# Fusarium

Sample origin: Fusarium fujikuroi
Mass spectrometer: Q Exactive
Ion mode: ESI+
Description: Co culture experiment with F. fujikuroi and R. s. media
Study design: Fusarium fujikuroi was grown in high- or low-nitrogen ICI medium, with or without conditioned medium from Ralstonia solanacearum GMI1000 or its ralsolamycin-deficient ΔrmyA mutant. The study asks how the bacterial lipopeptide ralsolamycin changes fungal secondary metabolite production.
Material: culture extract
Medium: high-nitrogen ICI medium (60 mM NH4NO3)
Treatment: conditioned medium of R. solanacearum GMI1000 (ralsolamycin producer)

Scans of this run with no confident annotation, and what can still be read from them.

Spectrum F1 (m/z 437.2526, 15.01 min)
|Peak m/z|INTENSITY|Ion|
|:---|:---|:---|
|57.0710|25|C4H9+|
|71.0866|57|C5H11+|
|85.1019|24|C6H13+|
|89.0606|55||
|95.0864|49|C7H11+|
|99.0448|19|C5H7O2+|
|107.0863|23|C8H11+|
|109.1017|100|C8H13+|
|121.1016|32|C9H13+|
|123.1174|17|C9H15+|
|133.0867|21||
|135.1172|39|C10H15+|
|147.1171|21|C11H15+|
|149.1327|57|C11H17+|
|203.1801|22|C15H23+|
|209.1177|18|C12H17O3+|
|255.1745|30|C18H23O+|
|313.2159|32|C21H29O2+|
Annotation: Best ion formula, uncertain: C24H37O7+. (p = 0.65)

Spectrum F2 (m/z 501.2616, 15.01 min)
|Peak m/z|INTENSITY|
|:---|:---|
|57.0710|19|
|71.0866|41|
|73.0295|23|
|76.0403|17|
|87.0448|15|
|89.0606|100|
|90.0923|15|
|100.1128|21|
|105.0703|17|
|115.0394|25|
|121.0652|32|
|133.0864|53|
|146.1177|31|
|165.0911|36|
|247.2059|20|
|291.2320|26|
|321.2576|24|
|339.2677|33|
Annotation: Fragments with one fitting formula: 133.0864 C6H13O3+, 121.0652 C8H9O+, 115.0394 C5H7O3+, 105.0703 C8H9+, 100.1128 C6H14N+, 90.0923 C4H12NO+, 89.0606 C4H9O2+, 87.0448 C4H7O2+.

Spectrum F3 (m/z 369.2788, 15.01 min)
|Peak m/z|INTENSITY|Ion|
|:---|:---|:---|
|71.0866|36|C5H11+|
|81.0707|22|C6H9+|
|95.0864|30|C7H11+|
|105.0706|100|C8H9+|
|107.0859|15|C8H11+|
|109.1016|20|C8H13+|
|115.0758|16|C6H11O2+|
|121.1019|14|C9H13+|
|123.1171|14|C9H15+|
|135.1174|14|C10H15+|
|147.0806|51|C10H11O+|
|147.1169|15|C11H15+|
|149.1328|17|C11H17+|
|159.1167|12|C12H15+|
|161.1326|16|C12H17+|
|213.1641|16|C16H21+|
|227.1443|13|C16H19O+|
|369.2780|75|C25H37O2+ precursor|
Annotation: Best ion formula, uncertain: C25H37O2+. (p = 0.87)

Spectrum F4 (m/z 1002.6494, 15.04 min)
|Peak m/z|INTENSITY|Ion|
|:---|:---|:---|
|319.2418|5|C24H31+|
|337.2529|12|C24H33O+|
|369.2787|100|C25H37O2+|
|370.2821|27||
|387.2896|8|C25H39O3+|
|457.2947|13|C28H41O5+|
|458.2976|5||
|542.3830|3||
Annotation: Ion C56H92NO14+, likely [2M+NH4]+ of C28H44O7; structure open. Likely class: Steroids and steroid derivatives. This ion alone may not settle the call. (p = 0.89)

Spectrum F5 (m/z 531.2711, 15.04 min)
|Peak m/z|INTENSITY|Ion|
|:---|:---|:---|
|57.0711|35||
|71.0864|31|C5H11+|
|73.0294|70|C3H5O2+|
|81.0706|28|C6H9+|
|87.0447|25|C4H7O2+|
|89.0605|89||
|95.0862|31|C7H11+|
|100.1127|43||
|109.1014|26|C8H13+|
|115.0396|55|C5H7O3+|
|133.0865|48||
|165.0908|25|C10H13O2+|
|277.2162|25|C18H29O2+|
|367.0811|100||
|368.0845|29||
|389.3041|30||
|443.2545|82||
|531.2790|28|C28H44KO7+ precursor|
Annotation: Ion C28H44KO7+, likely [M+K]+ of C28H44O7; structure open. Likely class: Steroids and steroid derivatives. This ion alone may not settle the call. (p = 0.84)

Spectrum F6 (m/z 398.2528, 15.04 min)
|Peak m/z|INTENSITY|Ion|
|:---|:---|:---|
|57.0710|23|C4H9+|
|69.0709|21|C5H9+|
|81.0708|86|C6H9+|
|83.0864|33|C6H11+|
|95.0863|100|C7H11+|
|101.0605|22|C5H9O2+|
|107.0862|65|C8H11+|
|109.1018|65|C8H13+|
|111.0445|25|C6H7O2+|
|115.0759|21|C6H11O2+|
|121.1016|44|C9H13+|
|123.1173|47|C9H15+|
|135.1173|43|C10H15+|
|149.1326|34|C11H17+|
|163.1483|51|C12H19+|
|171.0652|38|C8H11O4+|
|205.1953|57|C15H25+|
|311.2944|22||
Annotation: Best ion formula, uncertain: C21H36NO6+. (p = 0.64)

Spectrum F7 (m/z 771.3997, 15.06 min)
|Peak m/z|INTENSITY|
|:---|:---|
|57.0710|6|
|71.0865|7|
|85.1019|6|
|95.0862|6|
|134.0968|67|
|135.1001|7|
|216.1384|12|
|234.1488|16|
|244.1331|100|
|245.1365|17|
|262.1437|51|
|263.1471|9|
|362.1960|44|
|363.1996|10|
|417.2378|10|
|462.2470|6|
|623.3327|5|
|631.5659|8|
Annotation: Fragments with one fitting formula: 134.0968 C9H12N+, 95.0862 C7H11+, 85.1019 C6H13+.

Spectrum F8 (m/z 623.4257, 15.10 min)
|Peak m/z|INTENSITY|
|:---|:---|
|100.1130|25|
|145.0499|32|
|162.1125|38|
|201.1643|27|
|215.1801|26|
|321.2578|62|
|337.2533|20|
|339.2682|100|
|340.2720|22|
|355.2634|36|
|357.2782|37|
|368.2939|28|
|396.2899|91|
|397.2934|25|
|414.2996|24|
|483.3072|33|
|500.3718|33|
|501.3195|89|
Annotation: Fragments with one fitting formula: 100.1130 C6H14N+. Tentative formulas, best first: C34H59N2O8+ (91% of fragment height).

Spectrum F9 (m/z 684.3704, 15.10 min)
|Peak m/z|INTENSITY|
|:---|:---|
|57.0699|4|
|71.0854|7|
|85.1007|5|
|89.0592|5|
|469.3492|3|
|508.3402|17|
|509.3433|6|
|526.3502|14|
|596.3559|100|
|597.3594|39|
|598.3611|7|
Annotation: Mass differences fit C6H8O6 to 508.3402. Fragments with one fitting formula: 71.0854 C5H11+.

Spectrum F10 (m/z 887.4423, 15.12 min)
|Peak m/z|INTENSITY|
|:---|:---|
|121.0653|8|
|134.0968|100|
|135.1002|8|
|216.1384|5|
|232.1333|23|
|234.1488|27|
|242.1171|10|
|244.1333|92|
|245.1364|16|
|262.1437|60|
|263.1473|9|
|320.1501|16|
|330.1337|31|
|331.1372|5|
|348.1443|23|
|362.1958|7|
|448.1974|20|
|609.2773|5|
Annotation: Fragments with one fitting formula: 134.0968 C9H12N+, 121.0653 C8H9O+.

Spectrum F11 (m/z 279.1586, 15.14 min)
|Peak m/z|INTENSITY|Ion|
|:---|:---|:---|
|57.0710|16|C4H9+|
|81.0709|3||
|149.0236|87|C8H5O3+|
|150.0271|8||
|163.1118|10|C11H15O+|
|219.1746|100||
|220.1780|19||
|222.1487|6||
|261.1848|3||
Annotation: Tentatively Diisobutyl phthalate, CC(C)COC(=O)c1ccccc1C(=O)OCC(C)C or a related isomer (C16H22O4, [M+H]+). Likely class: Benzene and substituted derivatives. (p = 0.56).
Possible structures for C16H22O4 [M+H]+ (probability): Dibutyl phthalate, CCCCOC(=O)c1ccccc1C(=O)OCCCC 30% | Diisobutyl phthalate, CC(C)COC(=O)c1ccccc1C(=O)OCC(C)C 9% | Di-tert-butyl phthalate, CC(C)(C)OC(=O)c1ccccc1C(=O)OC(C)(C)C 6% | other 55%

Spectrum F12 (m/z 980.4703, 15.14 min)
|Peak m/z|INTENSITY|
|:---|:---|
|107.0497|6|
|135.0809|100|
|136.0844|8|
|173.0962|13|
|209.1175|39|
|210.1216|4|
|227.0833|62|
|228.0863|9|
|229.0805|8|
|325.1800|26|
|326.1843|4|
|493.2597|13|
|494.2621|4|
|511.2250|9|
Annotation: Fragments with one fitting formula: 135.0809 C9H11O+, 107.0497 C7H7O+.

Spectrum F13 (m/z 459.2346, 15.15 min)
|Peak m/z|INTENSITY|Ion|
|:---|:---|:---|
|57.0710|15|C4H9+|
|71.0866|38|C5H11+|
|73.0294|30|C3H5O2+|
|87.0450|12|C4H7O2+|
|89.0606|75||
|100.1129|30||
|105.0707|18|C8H9+|
|121.0652|24|C8H9O+|
|133.0865|41||
|165.0910|19|C10H13O2+|
|315.1806|12|C16H27O6+|
|317.2262|13||
|335.2374|33||
|353.2466|23|C22H34NaO2+|
|371.2191|100|C21H32NaO4+|
|372.2234|19||
|443.2457|36||
|459.2350|67|C24H36NaO7+ precursor|
Annotation: Best ion formula, uncertain: C24H36NaO7+. This ion alone may not settle the call. (p = 0.78)

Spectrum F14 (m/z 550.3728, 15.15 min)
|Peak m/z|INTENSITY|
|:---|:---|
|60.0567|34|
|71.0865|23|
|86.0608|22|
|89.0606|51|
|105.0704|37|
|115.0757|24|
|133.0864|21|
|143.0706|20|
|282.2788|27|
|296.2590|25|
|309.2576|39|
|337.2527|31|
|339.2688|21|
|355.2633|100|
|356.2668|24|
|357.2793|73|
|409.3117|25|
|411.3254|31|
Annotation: Tentative formulas, best first: C31H52NO7+ (83% of fragment height). If C31H52NO7+: fragment formulas: 411.3254 C28H43O2+, 409.3117 C28H41O2+, 357.2793 C24H37O2+, 355.2633 C24H35O2+, 339.2688 C24H35O+, 309.2576 C23H33+, 296.2590 C18H34NO2+, 282.2788 C18H36NO+, 115.0757 C6H11O2+, 105.0704 C8H9+, 86.0608 C4H8NO+, 71.0865 C5H11+.

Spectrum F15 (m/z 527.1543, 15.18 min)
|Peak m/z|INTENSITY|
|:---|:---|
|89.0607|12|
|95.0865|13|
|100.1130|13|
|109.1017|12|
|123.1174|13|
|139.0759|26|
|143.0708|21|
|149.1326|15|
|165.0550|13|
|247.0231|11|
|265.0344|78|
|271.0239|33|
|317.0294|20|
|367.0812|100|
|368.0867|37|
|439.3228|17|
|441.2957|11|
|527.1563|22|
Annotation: Fragments with one fitting formula: 149.1326 C11H17+, 123.1174 C9H15+, 109.1017 C8H13+, 100.1130 C6H14N+, 95.0865 C7H11+, 89.0607 C4H9O2+.

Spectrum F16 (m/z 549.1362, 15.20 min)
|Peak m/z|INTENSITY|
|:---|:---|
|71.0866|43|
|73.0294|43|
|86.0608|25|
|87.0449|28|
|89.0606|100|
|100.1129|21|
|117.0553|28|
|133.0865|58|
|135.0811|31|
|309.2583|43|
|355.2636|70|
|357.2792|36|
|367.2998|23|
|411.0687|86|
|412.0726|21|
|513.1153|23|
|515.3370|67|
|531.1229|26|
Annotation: Fragments with one fitting formula: 135.0811 C9H11O+, 133.0865 C6H13O3+, 117.0553 C5H9O3+, 100.1129 C6H14N+, 89.0606 C4H9O2+, 87.0449 C4H7O2+, 86.0608 C4H8NO+.

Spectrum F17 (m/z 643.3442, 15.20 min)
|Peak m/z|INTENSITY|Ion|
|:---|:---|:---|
|57.0710|9|C4H9+|
|59.0503|13|C3H7O+|
|71.0866|10|C5H11+|
|85.1021|8|C6H13+|
|87.0451|8|C4H7O2+|
|89.0605|21||
|100.1129|9||
|117.0912|5|C6H13O2+|
|428.3227|6||
|445.3304|14|C26H46NaO4+|
|467.3133|100|C28H44NaO4+|
|468.3164|33||
|485.3236|23|C28H46NaO5+|
|526.3488|6||
|554.3786|6||
|555.3221|28||
|556.3362|25||
|557.3388|5||
Annotation: Best ion formula, uncertain: C34H52NaO10+. A better scan would help confirm this. (p = 0.82)

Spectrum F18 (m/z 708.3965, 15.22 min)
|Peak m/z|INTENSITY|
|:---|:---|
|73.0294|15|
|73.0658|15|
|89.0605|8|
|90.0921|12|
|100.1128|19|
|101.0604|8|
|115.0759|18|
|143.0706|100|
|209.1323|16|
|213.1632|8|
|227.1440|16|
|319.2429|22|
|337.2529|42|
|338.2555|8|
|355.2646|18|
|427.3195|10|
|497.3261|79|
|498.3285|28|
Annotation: Fragments with one fitting formula: 115.0759 C6H11O2+, 101.0604 C5H9O2+, 100.1128 C6H14N+, 90.0921 C4H12NO+, 89.0605 C4H9O2+. Tentative formulas, best first: C37H58NO12+ (81% of fragment height).

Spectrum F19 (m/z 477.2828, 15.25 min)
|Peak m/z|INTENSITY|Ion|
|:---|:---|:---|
|57.0711|4|C4H9+|
|71.0865|5|C5H11+|
|83.0863|3|C6H11+|
|85.1018|2|C6H13+|
|87.0451|4|C4H7O2+|
|89.0606|32||
|95.0862|3|C7H11+|
|100.1129|22||
|101.0605|3|C5H9O2+|
|101.1162|3||
|105.0706|9|C8H9+|
|115.0758|3|C6H11O2+|
|133.0864|17||
|143.0706|5||
|177.1125|4||
|376.2601|8||
|377.2642|5||
|477.2824|100|C25H42NaO7+ precursor|
Annotation: Best ion formula, uncertain: C25H42NaO7+. (p = 0.52)

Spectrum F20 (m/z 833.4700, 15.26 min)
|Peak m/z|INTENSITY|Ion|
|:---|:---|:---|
|71.0864|5|C5H11+|
|86.0608|20|C4H8NO+|
|120.0812|38|C8H10N+|
|120.9664|6||
|134.0970|57|C9H12N+|
|135.0809|23|C9H11O+|
|184.0732|5||
|206.0184|7||
|220.1334|100|C13H18NO2+|
|221.1367|16||
|227.0834|19||
|234.1488|18|C14H20NO2+|
|244.1338|13|C15H18NO2+|
|248.1282|78|C14H18NO3+|
|249.1314|12||
|262.1442|13|C15H20NO3+|
|348.1803|25||
|755.2723|7||
Annotation: Best ion formula, uncertain: C46H65N4O10+. (p = 0.59)

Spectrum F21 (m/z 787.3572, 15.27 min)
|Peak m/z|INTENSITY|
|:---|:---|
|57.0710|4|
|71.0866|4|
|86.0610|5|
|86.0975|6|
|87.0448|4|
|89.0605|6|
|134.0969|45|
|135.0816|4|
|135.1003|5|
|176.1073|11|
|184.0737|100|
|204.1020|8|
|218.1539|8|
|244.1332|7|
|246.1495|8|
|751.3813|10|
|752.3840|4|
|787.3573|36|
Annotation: Mass differences fit HCl to 751.3813. Fragments with one fitting formula: 134.0969 C9H12N+, 89.0605 C4H9O2+.

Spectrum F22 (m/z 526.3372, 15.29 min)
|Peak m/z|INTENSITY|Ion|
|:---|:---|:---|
|57.0710|18|C4H9+|
|71.0866|28|C5H11+|
|73.0295|17|C3H5O2+|
|85.1023|18|C6H13+|
|87.0451|14|C4H7O2+|
|89.0606|55||
|95.0863|21|C7H11+|
|100.1129|34|C6H14N+|
|105.0704|15|C8H9+|
|109.1018|22|C8H13+|
|115.0392|20|C5H7O3+|
|115.0759|100|C6H11O2+|
|121.1017|15|C9H13+|
|149.1326|44|C11H17+|
|313.2169|15||
|337.2527|26||
|365.3208|19|C27H41+|
|439.3232|26||
Annotation: Best ion formula, uncertain: C28H48NO8+. (p = 0.83)

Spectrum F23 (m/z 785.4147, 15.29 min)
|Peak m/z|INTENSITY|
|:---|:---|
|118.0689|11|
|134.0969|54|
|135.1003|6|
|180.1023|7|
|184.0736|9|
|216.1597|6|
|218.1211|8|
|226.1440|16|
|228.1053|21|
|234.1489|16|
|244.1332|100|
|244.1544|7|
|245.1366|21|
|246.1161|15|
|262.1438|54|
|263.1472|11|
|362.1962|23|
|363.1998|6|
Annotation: Fragments with one fitting formula: 134.0969 C9H12N+.

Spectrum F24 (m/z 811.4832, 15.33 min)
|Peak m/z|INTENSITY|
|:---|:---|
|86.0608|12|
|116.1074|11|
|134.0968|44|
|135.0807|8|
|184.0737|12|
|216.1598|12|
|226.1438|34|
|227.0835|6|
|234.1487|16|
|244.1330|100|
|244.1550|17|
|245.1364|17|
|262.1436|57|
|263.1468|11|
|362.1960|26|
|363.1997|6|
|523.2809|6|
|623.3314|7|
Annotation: Fragments with one fitting formula: 135.0807 C9H11O+, 134.0968 C9H12N+, 116.1074 C6H14NO+, 86.0608 C4H8NO+.

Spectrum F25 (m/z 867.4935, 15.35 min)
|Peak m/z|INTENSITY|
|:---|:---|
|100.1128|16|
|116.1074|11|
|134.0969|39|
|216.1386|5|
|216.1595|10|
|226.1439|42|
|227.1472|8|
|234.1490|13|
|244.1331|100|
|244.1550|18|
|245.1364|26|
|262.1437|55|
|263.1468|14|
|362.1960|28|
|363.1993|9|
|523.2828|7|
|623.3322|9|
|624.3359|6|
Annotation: Fragments with one fitting formula: 134.0969 C9H12N+, 116.1074 C6H14NO+, 100.1128 C6H14N+.
